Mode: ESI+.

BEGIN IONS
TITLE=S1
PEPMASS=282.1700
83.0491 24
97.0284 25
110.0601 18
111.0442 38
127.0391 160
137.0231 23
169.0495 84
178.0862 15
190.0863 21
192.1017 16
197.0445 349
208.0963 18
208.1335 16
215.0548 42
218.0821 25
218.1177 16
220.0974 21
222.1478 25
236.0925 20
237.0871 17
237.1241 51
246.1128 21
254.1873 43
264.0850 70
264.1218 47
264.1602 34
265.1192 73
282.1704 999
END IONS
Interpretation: Composition C15H24NO4+; not identified further. Retention 2.3 min.

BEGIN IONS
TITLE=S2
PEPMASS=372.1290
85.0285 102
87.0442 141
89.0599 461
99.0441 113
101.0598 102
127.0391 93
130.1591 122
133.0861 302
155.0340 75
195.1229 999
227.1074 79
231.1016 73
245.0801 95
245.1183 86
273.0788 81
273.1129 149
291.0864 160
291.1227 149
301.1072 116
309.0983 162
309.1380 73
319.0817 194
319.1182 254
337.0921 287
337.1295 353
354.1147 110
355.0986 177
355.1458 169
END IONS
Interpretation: Likely formula C16H18O9 ([M+NH4]+, ion C16H22NO9+). Retention 2.7 min.

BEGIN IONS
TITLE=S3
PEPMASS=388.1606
89.0598 578 C4H9O2+
133.0860 498 C6H13O3+
151.0966 40 C6H15O4+
177.1123 67 C8H17O4+
195.1229 69 C8H19O5+
239.1491 999
289.1071 25
307.0814 23
335.0760 21
335.1129 32
353.0868 32
353.1241 33
END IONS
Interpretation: Likely formula C17H22O9 ([M+NH4]+, ion C17H26NO9+). A better scan would help confirm this. Retention 2.5 min.

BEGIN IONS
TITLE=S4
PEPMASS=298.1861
87.0442 999 C4H7O2+
89.0598 234 C4H9O2+
99.0442 76 C5H7O2+
101.0599 77 C5H9O2+
103.0390 202 C4H7O3+
111.0441 70 C6H7O2+
127.0392 216 C6H7O3+
131.0703 120 C6H11O3+
133.0860 159 C6H13O3+
151.0969 90 C6H15O4+
175.0965 206
206.0801 68
207.1232 95 C9H19O5+
220.0963 82
234.1124 106
235.1181 88 C10H19O6+
236.0904 68
236.1273 72
238.1075 103
238.1428 80
252.1225 90
253.1291 327 C10H21O7+
262.1068 135
280.0823 110
280.1190 253
280.1553 94
281.1122 215
281.1495 127
END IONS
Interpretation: Ion formula probably C12H28NO7+. Retention 2.5 min.

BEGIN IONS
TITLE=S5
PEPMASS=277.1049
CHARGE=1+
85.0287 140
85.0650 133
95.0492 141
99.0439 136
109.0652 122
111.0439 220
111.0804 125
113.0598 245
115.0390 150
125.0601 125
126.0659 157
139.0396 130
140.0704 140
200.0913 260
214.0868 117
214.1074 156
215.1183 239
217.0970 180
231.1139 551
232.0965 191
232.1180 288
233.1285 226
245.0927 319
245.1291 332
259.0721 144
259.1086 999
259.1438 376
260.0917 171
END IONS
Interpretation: Low-mass fragments fit 140.0704 C7H10NO2+, 126.0659 C5H8N3O+, 125.0601 C7H9O2+, 115.0390 C5H7O3+, 113.0598 C6H9O2+, 111.0804 C7H11O+, 111.0439 C6H7O2+, 109.0652 C7H9O+, 99.0439 C5H7O2+, 95.0492 C6H7O+, 85.0650 C5H9O+, 85.0287 C4H5O2+. No formula scored well. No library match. Retention 2.4 min.

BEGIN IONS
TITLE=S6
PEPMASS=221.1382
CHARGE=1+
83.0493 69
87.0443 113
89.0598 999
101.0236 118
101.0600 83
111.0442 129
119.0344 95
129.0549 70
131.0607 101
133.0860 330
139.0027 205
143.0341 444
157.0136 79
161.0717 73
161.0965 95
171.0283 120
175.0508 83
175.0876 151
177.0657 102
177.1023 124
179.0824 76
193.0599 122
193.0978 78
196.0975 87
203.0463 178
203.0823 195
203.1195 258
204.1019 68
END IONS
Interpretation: Low-mass fragments fit 133.0860 C6H13O3+, 131.0607 C8H7N2+, 119.0344 C4H7O4+, 101.0600 C5H9O2+, 89.0598 C4H9O2+, 87.0443 C4H7O2+. No formula scored well. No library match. Retention 2.4 min.

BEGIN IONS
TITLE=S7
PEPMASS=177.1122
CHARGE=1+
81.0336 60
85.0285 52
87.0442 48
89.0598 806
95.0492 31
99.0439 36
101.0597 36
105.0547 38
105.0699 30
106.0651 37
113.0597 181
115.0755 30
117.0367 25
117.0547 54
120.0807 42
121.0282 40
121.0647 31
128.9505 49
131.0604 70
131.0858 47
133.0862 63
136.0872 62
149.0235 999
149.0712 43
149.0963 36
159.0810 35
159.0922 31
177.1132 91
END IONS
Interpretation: Composition C8H17O4+; not identified further. Retention 2.4 min.

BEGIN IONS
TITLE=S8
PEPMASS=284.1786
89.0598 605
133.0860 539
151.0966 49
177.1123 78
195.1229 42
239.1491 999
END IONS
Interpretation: Likely formula C12H26O7 ([M+H]+, ion C12H27O7+). The selected precursor is its M+1 isotope peak. Retention 2.3 min.

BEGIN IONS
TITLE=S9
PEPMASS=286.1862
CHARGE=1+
87.0442 999 C4H7O2+
89.0598 67 C4H9O2+
131.0704 179 C6H11O3+
133.0860 26
151.0966 84 C6H15O4+
163.0966 72
219.1229 214 C10H19O5+
237.1335 49 C10H21O6+
END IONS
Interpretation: Likely formula C11H24O7 ([M+NH4]+, ion C11H28NO7+). Class: Organooxygen compounds. Retention 2.6 min.
Structure candidates for C11H24O7 [M+NH4]+, most likely first: COC(O)COCCOCCOCCOCCO: 0.23 | none of these: 0.77

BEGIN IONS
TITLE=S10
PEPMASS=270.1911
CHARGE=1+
87.0442 242 C4H7O2+
89.0598 999 C4H9O2+
103.0390 637 C4H7O3+
103.0752 47 C5H11O2+
107.0702 39
121.0860 177 C5H13O3+
131.0704 250 C6H11O3+
133.0860 867 C6H13O3+
147.0655 77 C6H11O4+
151.0965 69 C6H15O4+
177.1123 101 C8H17O4+
192.0658 27
192.1025 31
195.1232 53 C8H19O5+
196.1338 25
206.0815 30
207.1227 250 C9H19O5+
208.0972 28
210.0764 26
210.1491 47
224.0912 39
225.1232 52
235.1179 144
239.1491 978 C10H23O6+
252.0853 65
252.1239 70
252.1597 40
253.1293 310
END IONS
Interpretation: Likely formula C11H24O6 ([M+NH4]+, ion C11H28NO6+). A better scan would help confirm this. Retention 2.4 min.

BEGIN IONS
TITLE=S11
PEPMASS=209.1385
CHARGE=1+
89.0599 581 C4H9O2+
103.0755 999 C5H11O2+ (*CCOCCOC)
121.0861 25
133.0860 212 C6H13O3+
147.1017 51 C7H15O3+ (*CCOCCOCCOC)
164.1071 41
168.0657 41
191.0818 44
191.1174 28
192.1018 30
END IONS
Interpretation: [M+H]+ of C9H20O5, probably COCCOCCOCCOCCO. Class: Organooxygen compounds. Retention 2.7 min.
Structure candidates for C9H20O5 [M+H]+, most likely first: COCCOCCOCCOCCO: 0.82 | none of these: 0.18

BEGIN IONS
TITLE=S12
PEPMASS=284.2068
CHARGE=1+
89.0598 604 C4H9O2+
133.0860 545 C6H13O3+
151.0966 50 C6H15O4+
177.1123 81
195.1230 37
239.1491 999 C10H23O6+
END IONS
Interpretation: Tentatively 3,6,9,12,15-Pentaoxaheptadecan-1-ol, CCOCCOCCOCCOCCOCCO (C12H26O6, [M+NH4]+). Class: Organooxygen compounds. Retention 2.3 min.
Structure candidates for C12H26O6 [M+NH4]+, most likely first: 3,6,9,12,15-Pentaoxaheptadecan-1-ol, CCOCCOCCOCCOCCOCCO: 0.55 | none of these: 0.45

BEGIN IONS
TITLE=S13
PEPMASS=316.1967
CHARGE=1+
87.0442 999 C4H7O2+
89.0598 36
131.0704 59 C6H11O3+
157.0862 28
175.0967 244
235.0954 21
263.0911 24
263.1498 51 C12H23O6+
281.1020 37
299.1131 27
316.1927 23
END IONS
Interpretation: Ion formula probably C12H30NO8+. Retention 2.6 min.

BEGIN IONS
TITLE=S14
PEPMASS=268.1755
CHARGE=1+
83.0493 92 C5H7O+
85.0286 88 C4H5O2+
87.0442 128 C4H7O2+
89.0597 178 C4H9O2+
97.0285 111 C5H5O2+
99.0442 145 C5H7O2+
101.0598 999 C5H9O2+
117.0547 266 C5H9O3+
127.0391 207 C6H7O3+
133.0860 116 C6H13O3+
141.0547 129 C7H9O3+
145.0860 153 C7H13O3+
169.0496 435
187.0601 163
190.0863 97
201.0758 84
204.1023 89
218.0813 77
219.0869 92
222.1125 94
223.1170 220 C9H19O6+
232.0961 84
236.0908 128
250.0711 169
250.1077 417
250.1434 102
250.1793 99
251.1443 131
END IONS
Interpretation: Ion formula probably C11H26NO6+. Retention 2.5 min.

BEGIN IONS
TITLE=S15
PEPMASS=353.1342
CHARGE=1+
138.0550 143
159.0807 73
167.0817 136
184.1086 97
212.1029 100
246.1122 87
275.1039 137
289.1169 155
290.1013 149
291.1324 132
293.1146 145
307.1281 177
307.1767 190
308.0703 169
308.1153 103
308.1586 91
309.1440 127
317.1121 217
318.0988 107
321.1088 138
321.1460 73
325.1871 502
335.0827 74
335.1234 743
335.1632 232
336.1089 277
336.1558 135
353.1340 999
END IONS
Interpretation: Ion formula probably C16H21N2O7+. Retention 2.3 min.

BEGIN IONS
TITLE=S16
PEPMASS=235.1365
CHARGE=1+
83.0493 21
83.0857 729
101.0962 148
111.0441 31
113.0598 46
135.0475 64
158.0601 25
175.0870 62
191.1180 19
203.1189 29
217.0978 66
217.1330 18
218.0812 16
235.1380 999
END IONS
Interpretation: Candidate ion formulas, none certain: C11H23O3S+, score 0.55. The first would be C11H22O3S as [M+H]+. If C11H23O3S+: main product ions: 135.0475 C5H11O2S+, 113.0598 C6H9O2+, 111.0441 C6H7O2+, 101.0962 C6H13O+, 83.0857 C6H11+. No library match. Retention 2.4 min.

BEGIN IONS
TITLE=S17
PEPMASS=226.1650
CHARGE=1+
89.0598 484 C4H9O2+
103.0754 999 C5H11O2+ (*CCOCCOC)
121.0860 37
124.0758 25
133.0860 309 C6H13O3+
147.1016 121 C7H15O3+ (*CCOCCOCCOC)
165.1123 42 C7H17O4+
166.0859 26
177.1123 31
194.0449 92
208.0607 44
208.0960 47
209.1385 601 C9H21O5+
END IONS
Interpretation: [M+NH4]+ of C9H20O5, probably COCCOCCOCCOCCO. Class: Organooxygen compounds. Retention 2.7 min.
Structure candidates for C9H20O5 [M+NH4]+, most likely first: COCCOCCOCCOCCO: 0.71 | none of these: 0.29

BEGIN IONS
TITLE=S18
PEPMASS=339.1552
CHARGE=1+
124.0758 56 C7H10NO+
130.1591 80
138.0548 49 C7H8NO2+
152.0706 48 C8H10NO2+
164.0707 54 C9H10NO2+
232.0967 51 C13H14NO3+
251.1393 45 C13H19N2O3+
261.0861 44
261.1237 64 C14H17N2O3+
275.1012 72
275.1381 51
276.0921 63
276.1194 79
289.1180 83 C15H17N2O4+
293.1125 99 C14H17N2O5+
293.1494 51 C15H21N2O4+
294.1360 60
303.0958 86
303.1329 103
304.0830 45
304.1197 81
307.0929 82
307.1290 175 C15H19N2O5+
321.1078 267
321.1448 306 C16H21N2O5+
322.0921 76
322.1326 213
339.1570 999 C16H23N2O6+ (precursor)
END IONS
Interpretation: Composition C16H23N2O6+; not identified further. A better scan would help confirm this. Retention 2.6 min.
Structure candidates for C16H22N2O6 [M+H]+, most likely first: Pyriferine b, C=C1CCC(OC)C(=O)C1=C(O)C1(C)NC(=O)CCC(N)C(=O)O1: 0.11 | none of these: 0.89

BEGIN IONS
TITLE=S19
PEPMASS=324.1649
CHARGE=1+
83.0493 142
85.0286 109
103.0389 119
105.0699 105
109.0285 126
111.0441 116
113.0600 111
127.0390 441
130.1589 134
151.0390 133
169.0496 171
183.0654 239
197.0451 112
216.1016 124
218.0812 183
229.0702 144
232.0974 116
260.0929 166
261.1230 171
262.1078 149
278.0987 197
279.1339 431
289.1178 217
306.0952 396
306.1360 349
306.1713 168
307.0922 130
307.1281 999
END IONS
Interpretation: Low-mass fragments fit 130.1589 C8H20N+, 113.0600 C6H9O2+, 111.0441 C6H7O2+, 109.0285 C6H5O2+, 105.0699 C8H9+, 103.0389 C4H7O3+, 85.0286 C4H5O2+, 83.0493 C5H7O+. No formula scored well. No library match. Retention 2.3 min.

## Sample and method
Source given for the study: Ocean Environmental Samples
Acquired on: Q Exactive
Method: Q Exactive LC-MS
Dataset: 220420 PlumesBlooms EnvMetabOrbi
Tags: Ocean
Accession: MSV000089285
